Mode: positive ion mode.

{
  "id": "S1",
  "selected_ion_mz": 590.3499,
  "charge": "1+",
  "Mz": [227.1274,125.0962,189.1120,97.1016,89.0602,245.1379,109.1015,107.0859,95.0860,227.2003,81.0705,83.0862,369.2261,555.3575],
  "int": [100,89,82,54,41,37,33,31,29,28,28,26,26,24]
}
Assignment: Low-mass fragments fit 125.0962 C8H13O+, 109.1015 C8H13+, 107.0859 C8H11+, 97.1016 C7H13+, 95.0860 C7H11+, 89.0602 C4H9O2+, 83.0862 C6H11+, 81.0705 C6H9+. Possible markers: 89.0602 (polyethylene glycol unit). Formula: undetermined. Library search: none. It comes off at 5.0 min.

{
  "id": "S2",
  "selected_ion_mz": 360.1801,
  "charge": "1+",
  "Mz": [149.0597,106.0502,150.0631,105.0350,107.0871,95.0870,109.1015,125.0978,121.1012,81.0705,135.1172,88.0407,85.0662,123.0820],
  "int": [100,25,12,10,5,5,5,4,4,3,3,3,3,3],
  "label": ["C9H9O2+","","","","","","C8H13+","","","","","","",""]
}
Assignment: Ion formula probably C20H26NO5+. A better scan would help confirm this. It comes off at 5.0 min.

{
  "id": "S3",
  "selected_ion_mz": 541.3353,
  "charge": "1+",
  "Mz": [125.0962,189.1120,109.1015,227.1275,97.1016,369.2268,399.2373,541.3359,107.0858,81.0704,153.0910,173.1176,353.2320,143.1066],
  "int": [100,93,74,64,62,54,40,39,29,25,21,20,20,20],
  "label": ["C8H13O+","C9H17O4+","C8H13+","C12H19O4+","C7H13+","C20H33O6+","","C27H50NaO9+ (precursor)","C8H11+","C6H9+","C9H13O2+","C9H17O3+","C20H33O5+","C8H15O2+"]
}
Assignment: Ion formula probably C27H50NaO9+. The call may need more than this one scan. It comes off at 5.1 min.
Structure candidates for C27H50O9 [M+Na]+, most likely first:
- 0.08 CCCCCCCCC(CC(=O)O)OC(=O)CC(CCCCCCC)OC1OC(C)C(O)C(O)C1O (in silico)
- 0.03 CCCCCCCC(CC(=O)OC)OC(=O)CC(CCCCCCC)OC1OC(C)C(O)C(O)C1O (in silico)
- 0.89 none of these

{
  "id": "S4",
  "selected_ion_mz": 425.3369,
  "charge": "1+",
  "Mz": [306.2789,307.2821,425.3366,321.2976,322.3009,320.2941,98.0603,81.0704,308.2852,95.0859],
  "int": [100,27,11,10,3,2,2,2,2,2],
  "label": ["C20H36NO+","","C24H45N2O4+ (precursor)","","","","","","",""]
}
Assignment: Likely CCCCCC=CCC=CCCCCCCCC(=O)NCCN(CCO)CC(=O)O or a close isomer (C24H44N2O4, [M+H]+). Class: Carboxylic acids and derivatives. It comes off at 5.1 min.
Structure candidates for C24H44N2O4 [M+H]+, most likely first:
- 0.75 CCCCCC=CCC=CCCCCCCCC(=O)NCCN(CCO)CC(=O)O
- 0.25 none of these

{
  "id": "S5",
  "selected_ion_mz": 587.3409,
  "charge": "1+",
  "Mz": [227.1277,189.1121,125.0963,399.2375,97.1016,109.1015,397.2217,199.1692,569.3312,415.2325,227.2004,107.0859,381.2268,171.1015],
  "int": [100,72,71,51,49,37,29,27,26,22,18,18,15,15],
  "label": ["C12H19O4+","C9H17O4+","C8H13O+","C21H35O7+","C7H13+","C8H13+","C21H33O7+","C12H23O2+","C30H49O10+ (H2O lost)","C21H35O8+","C14H27O2+","C8H11+","C21H33O6+","C9H15O3+"]
}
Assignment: Ion formula probably C30H51O11+. It comes off at 5.1 min.

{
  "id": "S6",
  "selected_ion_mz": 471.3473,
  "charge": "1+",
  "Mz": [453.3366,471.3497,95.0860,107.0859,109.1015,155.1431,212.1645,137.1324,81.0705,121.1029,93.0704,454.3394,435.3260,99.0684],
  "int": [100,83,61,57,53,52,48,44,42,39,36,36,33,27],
  "label": ["C30H45O3+ (H2O lost)","C30H47O4+ (precursor)","C7H11+","C8H11+","C8H13+","C10H19O+","","C10H17+","C6H9+","","C7H9+","","C30H43O2+ (2 H2O lost)",""]
}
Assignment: Likely formula C30H46O4 ([M+H]+, ion C30H47O4+). It comes off at 5.1 min.
Structure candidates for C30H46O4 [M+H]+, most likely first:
- 0.11 CC(C)C(=O)CCC(C)C1CCC2(C)C3=C(C(=O)CC12C)C1(C)CCC(O)C(C)(C)C1CC3=O
- 0.04 11-Keto-beta-boswellic acid, CC1CCC2(C)CCC3(C)C(=CC(=O)C4C5(C)CCC(O)C(C)(C(=O)O)C5CCC43C)C2C1C
- 0.85 none of these

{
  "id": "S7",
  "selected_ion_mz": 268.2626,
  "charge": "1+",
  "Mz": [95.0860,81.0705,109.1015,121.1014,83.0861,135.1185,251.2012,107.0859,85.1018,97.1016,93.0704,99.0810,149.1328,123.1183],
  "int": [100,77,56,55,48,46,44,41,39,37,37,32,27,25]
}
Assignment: Formula candidates: C17H34NO+ (score 0.53, explains 69%). Assuming C17H34NO+: fragment formulas: 121.1014 C9H13+, 109.1015 C8H13+, 107.0859 C8H11+, 99.0810 C6H11O+, 97.1016 C7H13+, 95.0860 C7H11+, 93.0704 C7H9+, 85.1018 C6H13+, 83.0861 C6H11+, 81.0705 C6H9+. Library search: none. It comes off at 5.1 min.

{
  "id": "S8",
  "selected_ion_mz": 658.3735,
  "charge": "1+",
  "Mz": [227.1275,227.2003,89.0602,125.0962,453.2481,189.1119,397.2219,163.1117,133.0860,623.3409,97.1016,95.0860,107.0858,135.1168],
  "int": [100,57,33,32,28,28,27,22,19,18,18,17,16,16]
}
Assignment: Low-mass fragments fit 163.1117 C11H15O+, 135.1168 C10H15+, 133.0860 C6H13O3+, 125.0962 C8H13O+, 107.0858 C8H11+, 97.1016 C7H13+, 95.0860 C7H11+, 89.0602 C4H9O2+. Possible markers: 133.0860 (polyethylene glycol unit), 89.0602 (polyethylene glycol unit). Formula: undetermined. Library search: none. It comes off at 5.1 min.

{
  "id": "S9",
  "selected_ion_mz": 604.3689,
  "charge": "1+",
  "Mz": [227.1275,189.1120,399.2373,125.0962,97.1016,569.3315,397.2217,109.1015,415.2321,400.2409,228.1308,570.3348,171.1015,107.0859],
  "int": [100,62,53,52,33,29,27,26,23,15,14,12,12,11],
  "label": ["C12H19O4+","C9H17O4+","C21H35O7+","C8H13O+","C7H13+","C30H49O10+ (H2O + NH3 lost)","C21H33O7+","C8H13+","C21H35O8+","","","","C9H15O3+","C8H11+"]
}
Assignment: Ion formula probably C30H54NO11+. It comes off at 5.1 min.

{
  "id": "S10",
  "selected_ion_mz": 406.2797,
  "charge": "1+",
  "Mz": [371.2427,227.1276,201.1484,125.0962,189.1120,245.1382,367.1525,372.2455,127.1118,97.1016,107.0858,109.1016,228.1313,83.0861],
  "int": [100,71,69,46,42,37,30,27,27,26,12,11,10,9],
  "label": ["C20H35O6+ (H2O + NH3 lost)","","C11H21O3+","C8H13O+","C9H17O4+","C12H21O5+","","","C8H15O+","C7H13+","C8H11+","C8H13+","","C6H11+"]
}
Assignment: Ion formula probably C20H40NO7+. It comes off at 5.1 min.

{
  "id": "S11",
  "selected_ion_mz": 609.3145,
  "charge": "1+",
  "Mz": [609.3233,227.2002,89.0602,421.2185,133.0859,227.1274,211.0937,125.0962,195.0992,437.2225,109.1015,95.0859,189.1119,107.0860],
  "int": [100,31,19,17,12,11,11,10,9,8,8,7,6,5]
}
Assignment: Low-mass fragments fit 133.0859 C6H13O3+, 125.0962 C8H13O+, 109.1015 C8H13+, 107.0860 C8H11+, 95.0859 C7H11+, 89.0602 C4H9O2+. Possible markers: 133.0859 (polyethylene glycol unit), 89.0602 (polyethylene glycol unit). Formula candidates: C32H46N2NaO8+ (score 0.09, explains 96%). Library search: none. It comes off at 5.1 min.

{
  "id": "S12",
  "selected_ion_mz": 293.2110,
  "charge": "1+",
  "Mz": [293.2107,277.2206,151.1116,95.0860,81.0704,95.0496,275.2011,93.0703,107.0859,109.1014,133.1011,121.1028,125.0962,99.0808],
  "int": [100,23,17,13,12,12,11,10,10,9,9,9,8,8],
  "label": ["C18H29O3+ (precursor)","","C10H15O+","C7H11+","C6H9+","C6H7O+","C18H27O2+ (H2O lost)","C7H9+","C8H11+","C8H13+","C10H13+","","C8H13O+","C6H11O+"]
}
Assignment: The ion is C18H29O3+. Class: Fatty Acyls. It comes off at 5.1 min.

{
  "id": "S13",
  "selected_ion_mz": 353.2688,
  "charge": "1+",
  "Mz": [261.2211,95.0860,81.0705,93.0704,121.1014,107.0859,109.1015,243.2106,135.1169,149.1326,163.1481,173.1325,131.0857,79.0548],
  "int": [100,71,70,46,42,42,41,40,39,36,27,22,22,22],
  "label": ["C18H29O+ (C3H8O3 lost)","C7H11+","C6H9+","C7H9+","C9H13+","C8H11+","C8H13+","C18H27+","C10H15+","C11H17+","C12H19+","C13H17+","C10H11+","C6H7+"]
}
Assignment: A weak lead: MG 18:3, C21H36O4, [M+H]+. It comes off at 5.1 min.

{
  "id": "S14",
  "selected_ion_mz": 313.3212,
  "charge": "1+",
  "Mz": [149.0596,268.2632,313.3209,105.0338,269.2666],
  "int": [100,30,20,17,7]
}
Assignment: Ion formula probably C19H41N2O+. Much of the strong signal is not assigned to this ion. It comes off at 5.1 min.

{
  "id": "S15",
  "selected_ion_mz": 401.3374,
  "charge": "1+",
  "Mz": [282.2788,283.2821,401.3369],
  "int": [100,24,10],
  "label": ["C18H36NO+","","C22H45N2O4+ (precursor)"]
}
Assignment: Tentatively CCCCCCCCCCCCCCCC(=O)NCCN(CCO)CC(=O)O or a related isomer (C22H44N2O4, [M+H]+). Class: Carboxylic acids and derivatives. It comes off at 5.1 min.
Structure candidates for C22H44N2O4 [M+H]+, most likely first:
- 0.63 CCCCCCCCCCCCCCCC(=O)NCCN(CCO)CC(=O)O
- 0.37 none of these

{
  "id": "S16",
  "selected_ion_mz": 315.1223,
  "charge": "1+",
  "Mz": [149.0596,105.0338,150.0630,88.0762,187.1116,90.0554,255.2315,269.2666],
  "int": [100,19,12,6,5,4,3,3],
  "label": ["C9H9O2+","C7H5O+","","","C13H15O+","","",""]
}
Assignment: Likely Diethylene glycol dibenzoate, O=C(OCCOCCOC(=O)c1ccccc1)c1ccccc1 or a close isomer (C18H18O5, [M+H]+). It comes off at 5.1 min.
Structure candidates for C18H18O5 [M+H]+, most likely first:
- 0.42 Diethylene glycol dibenzoate, O=C(OCCOCCOC(=O)c1ccccc1)c1ccccc1
- 0.58 none of these

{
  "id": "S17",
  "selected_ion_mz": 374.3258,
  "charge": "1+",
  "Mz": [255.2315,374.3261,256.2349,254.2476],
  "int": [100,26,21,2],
  "label": ["C16H31O2+","C21H44NO4+ (precursor)","",""]
}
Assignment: Likely bis(2-hydroxyethyl)-methyl-(2-tetradecanoyloxyethyl)azanium, CCCCCCCCCCCCCC(=O)OCC[N+](C)(CCO)CCO or a close isomer (C21H44NO4, [M]+). It comes off at 5.2 min.
Structure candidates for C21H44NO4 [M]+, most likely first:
- 0.73 bis(2-hydroxyethyl)-methyl-(2-tetradecanoyloxyethyl)azanium, CCCCCCCCCCCCCC(=O)OCC[N+](C)(CCO)CCO
- 0.27 none of these

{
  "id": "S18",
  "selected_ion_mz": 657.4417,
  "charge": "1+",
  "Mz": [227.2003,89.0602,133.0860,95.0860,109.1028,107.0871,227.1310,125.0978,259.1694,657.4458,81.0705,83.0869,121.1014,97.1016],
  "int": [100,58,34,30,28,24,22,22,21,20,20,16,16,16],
  "label": ["C14H27O2+","C4H9O2+","C6H13O3+","C7H11+","","","","","C17H23O2+","C32H65O13+ (precursor)","C6H9+","","C9H13+","C7H13+"]
}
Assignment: Tentatively CCCCCCCCCC(=O)OCCOCCOCCOCCOCCOCCOCCOCCOCCOCCOCCO (C32H64O13, [M+H]+). A better scan would help confirm this. It comes off at 5.2 min.
Structure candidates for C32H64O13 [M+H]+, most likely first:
- 0.66 CCCCCCCCCC(=O)OCCOCCOCCOCCOCCOCCOCCOCCOCCOCCOCCO
- 0.34 none of these

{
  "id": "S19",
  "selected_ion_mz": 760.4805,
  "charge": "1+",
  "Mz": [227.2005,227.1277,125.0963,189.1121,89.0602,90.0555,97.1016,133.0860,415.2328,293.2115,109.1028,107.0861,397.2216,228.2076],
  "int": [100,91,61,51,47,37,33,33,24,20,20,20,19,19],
  "label": ["C14H27O2+","C12H19O4+","C8H13O+","C9H17O4+","C4H9O2+","","C7H13+","C6H13O3+","C21H35O8+","C18H29O3+","","C8H11+","C21H33O7+",""]
}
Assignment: Ion formula probably C39H70NO13+. A better scan would help confirm this. It comes off at 5.2 min.

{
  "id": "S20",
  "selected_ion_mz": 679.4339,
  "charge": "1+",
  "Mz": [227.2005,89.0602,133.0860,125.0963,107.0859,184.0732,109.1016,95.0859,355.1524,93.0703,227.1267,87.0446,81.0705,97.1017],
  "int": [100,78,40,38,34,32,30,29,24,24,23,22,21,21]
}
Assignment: Low-mass fragments fit 133.0860 C6H13O3+, 125.0963 C8H13O+, 109.1016 C8H13+, 107.0859 C8H11+, 97.1017 C7H13+, 95.0859 C7H11+, 93.0703 C7H9+, 89.0602 C4H9O2+, 87.0446 C4H7O2+, 81.0705 C6H9+. Possible markers: 133.0860 (polyethylene glycol unit), 89.0602 (polyethylene glycol unit). Formula: undetermined. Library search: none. It comes off at 5.2 min.

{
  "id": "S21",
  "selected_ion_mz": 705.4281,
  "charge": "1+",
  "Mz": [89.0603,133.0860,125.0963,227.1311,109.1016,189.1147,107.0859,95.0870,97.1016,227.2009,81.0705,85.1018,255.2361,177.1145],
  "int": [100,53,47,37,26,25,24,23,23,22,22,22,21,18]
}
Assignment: Low-mass fragments fit 133.0860 C6H13O3+, 125.0963 C8H13O+, 109.1016 C8H13+, 107.0859 C8H11+, 97.1016 C7H13+, 89.0603 C4H9O2+, 85.1018 C6H13+, 81.0705 C6H9+. Possible markers: 133.0860 (polyethylene glycol unit), 89.0603 (polyethylene glycol unit). Formula: undetermined. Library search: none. It comes off at 5.2 min.

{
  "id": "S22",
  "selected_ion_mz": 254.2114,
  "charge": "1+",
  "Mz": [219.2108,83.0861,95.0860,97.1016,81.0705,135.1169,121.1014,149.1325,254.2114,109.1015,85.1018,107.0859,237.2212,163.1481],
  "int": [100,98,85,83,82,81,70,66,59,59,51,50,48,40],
  "label": ["","C6H11+","C7H11+","C7H13+","C6H9+","C10H15+","C9H13+","C11H17+","C15H28NO2+ (precursor)","C8H13+","C6H13+","C8H11+","","C12H19+ (C3H9NO2 lost)"]
}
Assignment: Ion formula probably C15H28NO2+. It comes off at 5.2 min.

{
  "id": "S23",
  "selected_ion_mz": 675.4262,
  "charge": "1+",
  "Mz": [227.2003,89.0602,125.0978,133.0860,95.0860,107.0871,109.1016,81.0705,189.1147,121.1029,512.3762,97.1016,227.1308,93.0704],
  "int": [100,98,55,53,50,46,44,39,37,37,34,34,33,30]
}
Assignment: Low-mass fragments fit 133.0860 C6H13O3+, 109.1016 C8H13+, 97.1016 C7H13+, 95.0860 C7H11+, 93.0704 C7H9+, 89.0602 C4H9O2+, 81.0705 C6H9+. Possible markers: 133.0860 (polyethylene glycol unit), 89.0602 (polyethylene glycol unit). Formula: undetermined. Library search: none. It comes off at 5.2 min.

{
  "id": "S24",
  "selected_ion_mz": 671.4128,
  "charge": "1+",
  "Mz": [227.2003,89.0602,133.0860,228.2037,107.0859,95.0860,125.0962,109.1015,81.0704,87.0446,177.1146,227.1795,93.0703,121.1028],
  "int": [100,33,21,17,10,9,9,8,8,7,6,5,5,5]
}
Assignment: Low-mass fragments fit 133.0860 C6H13O3+, 125.0962 C8H13O+, 109.1015 C8H13+, 107.0859 C8H11+, 95.0860 C7H11+, 93.0703 C7H9+, 89.0602 C4H9O2+, 87.0446 C4H7O2+, 81.0704 C6H9+. Possible markers: 133.0860 (polyethylene glycol unit), 89.0602 (polyethylene glycol unit). Formula: undetermined. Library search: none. It comes off at 5.2 min.

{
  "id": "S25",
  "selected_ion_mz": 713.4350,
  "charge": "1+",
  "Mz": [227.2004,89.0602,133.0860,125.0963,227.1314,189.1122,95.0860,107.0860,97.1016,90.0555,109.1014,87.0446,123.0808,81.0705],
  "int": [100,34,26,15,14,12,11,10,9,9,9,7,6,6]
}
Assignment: Low-mass fragments fit 133.0860 C6H13O3+, 125.0963 C8H13O+, 123.0808 C8H11O+, 109.1014 C8H13+, 107.0860 C8H11+, 97.1016 C7H13+, 95.0860 C7H11+, 90.0555 C3H8NO2+, 89.0602 C4H9O2+, 87.0446 C4H7O2+, 81.0705 C6H9+. Possible markers: 133.0860 (polyethylene glycol unit), 89.0602 (polyethylene glycol unit). Formula: undetermined. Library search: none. It comes off at 5.2 min.

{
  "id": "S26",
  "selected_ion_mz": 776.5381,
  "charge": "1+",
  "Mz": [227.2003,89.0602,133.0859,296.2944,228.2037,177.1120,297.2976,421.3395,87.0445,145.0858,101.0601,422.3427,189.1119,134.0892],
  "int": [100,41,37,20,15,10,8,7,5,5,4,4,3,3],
  "label": ["C14H27O2+","C4H9O2+","C6H13O3+","C19H38NO+","","C8H17O4+","","","C4H7O2+","C7H13O3+","C5H9O2+","","",""]
}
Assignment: Ion formula probably C37H78NO15+. It comes off at 5.2 min.

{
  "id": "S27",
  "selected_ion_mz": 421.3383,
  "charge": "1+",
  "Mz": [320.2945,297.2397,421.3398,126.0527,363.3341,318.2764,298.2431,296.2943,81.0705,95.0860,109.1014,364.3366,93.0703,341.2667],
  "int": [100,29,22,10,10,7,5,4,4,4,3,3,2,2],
  "label": ["C21H38NO+","C16H34NaO3+","C23H46N2NaO3+ (precursor)","C4H9NNaO2+","C21H44N2NaO+ (C2H2O2 lost)","C19H37NNaO+","","C19H38NO+","","","","","",""]
}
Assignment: Ion formula probably C23H46N2NaO3+. A better scan would help confirm this. It comes off at 5.2 min.
Structure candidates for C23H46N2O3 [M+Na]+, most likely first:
- 0.33 pendecamaine, CCCCCCCCCCCCCCCC(=O)NCCC[N+](C)(C)CC(=O)[O-]
- 0.05 CCCCCCCCC(CCCCCC)C([O-])=NCCC[N+](C)(C)CC(=O)O
- 0.62 none of these

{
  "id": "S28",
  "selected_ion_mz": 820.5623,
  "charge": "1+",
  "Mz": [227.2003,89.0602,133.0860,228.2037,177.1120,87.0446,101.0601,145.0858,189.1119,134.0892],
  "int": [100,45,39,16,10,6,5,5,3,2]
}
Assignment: Low-mass fragments fit 145.0858 C7H13O3+, 133.0860 C6H13O3+, 101.0601 C5H9O2+, 89.0602 C4H9O2+, 87.0446 C4H7O2+. Possible markers: 133.0860 (polyethylene glycol unit), 89.0602 (polyethylene glycol unit). Formula: undetermined. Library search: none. It comes off at 5.2 min.

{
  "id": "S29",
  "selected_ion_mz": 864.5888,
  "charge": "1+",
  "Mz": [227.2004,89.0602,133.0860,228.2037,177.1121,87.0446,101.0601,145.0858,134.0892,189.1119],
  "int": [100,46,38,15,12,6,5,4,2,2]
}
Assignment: Low-mass fragments fit 133.0860 C6H13O3+, 89.0602 C4H9O2+, 87.0446 C4H7O2+. Possible markers: 133.0860 (polyethylene glycol unit), 89.0602 (polyethylene glycol unit). Formula: undetermined. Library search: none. It comes off at 5.2 min.

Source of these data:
Listed for the study as a whole: Homo sapiens, environmental samples
Instrument: Orbitrap (Q-Exactive)
Preparation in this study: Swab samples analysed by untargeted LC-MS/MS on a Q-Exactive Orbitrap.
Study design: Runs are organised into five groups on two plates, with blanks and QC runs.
Material: swab
